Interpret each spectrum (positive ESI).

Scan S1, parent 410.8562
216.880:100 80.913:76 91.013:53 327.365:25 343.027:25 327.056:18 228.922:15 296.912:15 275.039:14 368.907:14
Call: Likely inorganic or metal-containing ion. This scan alone may not settle the call. Eluted at 5.8 min.

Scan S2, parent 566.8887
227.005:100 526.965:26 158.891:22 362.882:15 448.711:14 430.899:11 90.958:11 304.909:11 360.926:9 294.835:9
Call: Likely inorganic or metal-containing ion. Eluted at 5.6 min.

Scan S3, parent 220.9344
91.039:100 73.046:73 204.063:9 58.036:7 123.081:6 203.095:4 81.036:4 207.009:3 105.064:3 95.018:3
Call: Likely siloxane background ion. This scan alone may not settle the call. Eluted at 5.6 min.

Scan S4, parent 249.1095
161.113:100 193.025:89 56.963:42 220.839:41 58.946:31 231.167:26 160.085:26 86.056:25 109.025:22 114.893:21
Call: Best ion formula, uncertain: C12H18NaO4+. This ion alone may not settle the call. Some main peaks are unassigned, so the spectrum may be mixed. Eluted at 5.6 min.

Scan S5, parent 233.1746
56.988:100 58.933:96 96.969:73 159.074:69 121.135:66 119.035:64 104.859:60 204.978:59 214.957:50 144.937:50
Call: No annotation. Eluted at 5.5 min.

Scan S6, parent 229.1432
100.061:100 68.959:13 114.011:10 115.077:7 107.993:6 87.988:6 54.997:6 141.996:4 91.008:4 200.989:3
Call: Best ion formula, uncertain: C12H21O4+. This ion alone may not settle the call. Some main peaks are unassigned, so the spectrum may be mixed. Eluted at 5.7 min.

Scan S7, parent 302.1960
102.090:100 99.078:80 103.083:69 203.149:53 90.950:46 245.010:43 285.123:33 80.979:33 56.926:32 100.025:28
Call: Best ion formula, uncertain: C15H28NO5+. Some main peaks are unassigned, so the spectrum may be mixed. Eluted at 5.5 min.

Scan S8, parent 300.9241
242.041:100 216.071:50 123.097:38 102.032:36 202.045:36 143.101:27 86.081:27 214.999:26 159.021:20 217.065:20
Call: No annotation. Eluted at 5.8 min.

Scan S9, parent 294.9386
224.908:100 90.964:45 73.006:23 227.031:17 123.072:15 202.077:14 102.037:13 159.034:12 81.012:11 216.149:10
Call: Likely salt cluster ion: C4O4F6Na3+. This scan alone may not settle the call. Eluted at 5.6 min.

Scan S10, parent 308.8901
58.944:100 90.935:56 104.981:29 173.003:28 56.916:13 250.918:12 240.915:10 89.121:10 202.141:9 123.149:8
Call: Likely inorganic or metal-containing ion. Eluted at 5.7 min.

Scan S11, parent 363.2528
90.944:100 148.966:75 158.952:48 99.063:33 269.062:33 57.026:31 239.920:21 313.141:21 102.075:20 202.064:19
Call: Best ion formula, uncertain: C22H35O4+. Some main peaks are unassigned, so the spectrum may be mixed. Eluted at 5.6 min.

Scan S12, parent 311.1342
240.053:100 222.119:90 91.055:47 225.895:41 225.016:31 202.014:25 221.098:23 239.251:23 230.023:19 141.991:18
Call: Likely siloxane background ion. This scan alone may not settle the call. Eluted at 5.6 min.

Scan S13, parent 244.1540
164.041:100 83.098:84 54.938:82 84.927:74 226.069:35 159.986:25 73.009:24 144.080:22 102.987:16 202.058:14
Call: Best ion formula, uncertain: C12H22NO4+. This scan alone may not settle the call. Some main peaks are unassigned, so the spectrum may be mixed. Eluted at 5.6 min.

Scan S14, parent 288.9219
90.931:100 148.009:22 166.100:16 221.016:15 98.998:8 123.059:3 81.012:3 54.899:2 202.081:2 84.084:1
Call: Likely inorganic or metal-containing ion. This scan alone may not settle the call. Eluted at 5.7 min.

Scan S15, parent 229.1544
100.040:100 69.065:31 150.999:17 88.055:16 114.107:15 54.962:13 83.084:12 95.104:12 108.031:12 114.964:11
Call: Best ion formula, uncertain: C11H21N2O3+. This scan alone may not settle the call. Eluted at 5.6 min.

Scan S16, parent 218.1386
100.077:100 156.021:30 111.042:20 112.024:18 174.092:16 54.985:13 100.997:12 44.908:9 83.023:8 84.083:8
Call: Best ion formula, uncertain: C10H20NO4+. Eluted at 5.7 min.

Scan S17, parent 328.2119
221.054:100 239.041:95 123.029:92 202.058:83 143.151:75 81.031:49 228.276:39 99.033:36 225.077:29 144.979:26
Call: Best ion formula, uncertain: C17H30NO5+. Some main peaks are unassigned, so the spectrum may be mixed. Eluted at 5.8 min.

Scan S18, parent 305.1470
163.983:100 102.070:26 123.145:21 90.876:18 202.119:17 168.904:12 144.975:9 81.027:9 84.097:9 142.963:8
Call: Composition C14H22N2NaO4+; not identified further. This scan alone may not settle the call. Eluted at 5.5 min.
Peaks: 163.983 C4HN2NaO4+•; 202.119 C11H17NNaO+ (loss of C3H5NO3)

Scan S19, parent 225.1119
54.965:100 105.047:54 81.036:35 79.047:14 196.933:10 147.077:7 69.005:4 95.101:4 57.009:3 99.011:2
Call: Composition C12H17O4+; not identified further. This scan alone may not settle the call. Some main peaks are unassigned, so the spectrum may be mixed. Eluted at 5.7 min.

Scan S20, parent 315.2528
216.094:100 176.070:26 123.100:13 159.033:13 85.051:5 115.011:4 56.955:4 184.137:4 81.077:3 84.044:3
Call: Best ion formula, uncertain: C18H35O4+. This scan alone may not settle the call. Some main peaks are unassigned, so the spectrum may be mixed. Eluted at 5.5 min.

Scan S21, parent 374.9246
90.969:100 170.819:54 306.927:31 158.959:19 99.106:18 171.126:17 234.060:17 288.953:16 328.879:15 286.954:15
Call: Likely inorganic or metal-containing ion. Eluted at 5.4 min.

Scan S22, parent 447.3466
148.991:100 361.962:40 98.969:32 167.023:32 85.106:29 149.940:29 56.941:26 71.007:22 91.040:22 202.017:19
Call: Best ion formula, uncertain: C28H47O4+. Some main peaks are unassigned, so the spectrum may be mixed. Eluted at 5.6 min.

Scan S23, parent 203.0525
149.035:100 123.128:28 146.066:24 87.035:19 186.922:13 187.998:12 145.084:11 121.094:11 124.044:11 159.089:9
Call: Unassigned. Eluted at 5.4 min.

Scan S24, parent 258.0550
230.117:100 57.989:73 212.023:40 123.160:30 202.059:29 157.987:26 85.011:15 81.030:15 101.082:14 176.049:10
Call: Unassigned. Eluted at 5.6 min.

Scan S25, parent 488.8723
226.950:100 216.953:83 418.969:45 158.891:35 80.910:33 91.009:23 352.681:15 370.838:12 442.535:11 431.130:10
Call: Likely inorganic or metal-containing ion. Eluted at 5.6 min.

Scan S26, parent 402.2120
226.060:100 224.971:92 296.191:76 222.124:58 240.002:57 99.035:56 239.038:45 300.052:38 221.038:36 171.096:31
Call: Likely siloxane background ion. This scan alone may not settle the call. Eluted at 5.5 min.

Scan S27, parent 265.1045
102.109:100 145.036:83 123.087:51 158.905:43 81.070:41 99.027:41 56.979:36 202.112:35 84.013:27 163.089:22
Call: No confident match or formula. Eluted at 5.5 min.

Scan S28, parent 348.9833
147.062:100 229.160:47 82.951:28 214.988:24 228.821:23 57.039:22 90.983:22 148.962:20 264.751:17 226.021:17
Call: Unassigned. Eluted at 5.4 min.

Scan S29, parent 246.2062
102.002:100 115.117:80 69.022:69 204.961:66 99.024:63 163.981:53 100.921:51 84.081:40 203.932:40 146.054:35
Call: No confident match or formula. Eluted at 5.5 min.

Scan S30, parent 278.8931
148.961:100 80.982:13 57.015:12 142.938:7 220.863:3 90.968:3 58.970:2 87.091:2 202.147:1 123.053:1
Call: Likely inorganic or metal-containing ion. Eluted at 5.7 min.

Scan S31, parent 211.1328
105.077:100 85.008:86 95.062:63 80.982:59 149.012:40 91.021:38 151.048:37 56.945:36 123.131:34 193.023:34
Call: Best ion formula, uncertain: C12H19O3+. Some main peaks are unassigned, so the spectrum may be mixed. Eluted at 5.4 min.

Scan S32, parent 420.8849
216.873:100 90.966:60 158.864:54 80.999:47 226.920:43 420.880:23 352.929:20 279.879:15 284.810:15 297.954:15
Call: Likely inorganic or metal-containing ion. Eluted at 5.6 min.

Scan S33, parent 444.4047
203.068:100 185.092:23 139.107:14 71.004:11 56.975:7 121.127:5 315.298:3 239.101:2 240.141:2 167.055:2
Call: Composition C26H54NO4+; not identified further. This scan alone may not settle the call. Some main peaks are unassigned, so the spectrum may be mixed. Eluted at 5.5 min.

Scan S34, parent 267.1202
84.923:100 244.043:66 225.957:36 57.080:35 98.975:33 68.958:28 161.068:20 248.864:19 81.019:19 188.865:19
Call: Not annotated. Eluted at 5.5 min.

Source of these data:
Sample origin: Homo sapiens
Acquired on: Orbitrap Eclipse
Method: MS/MS in quadrupole linear ion trap
Material: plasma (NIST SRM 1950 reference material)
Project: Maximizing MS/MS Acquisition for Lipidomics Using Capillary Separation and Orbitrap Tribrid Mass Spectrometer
Tags: lipidomics, nanoLC, tribrid instrument
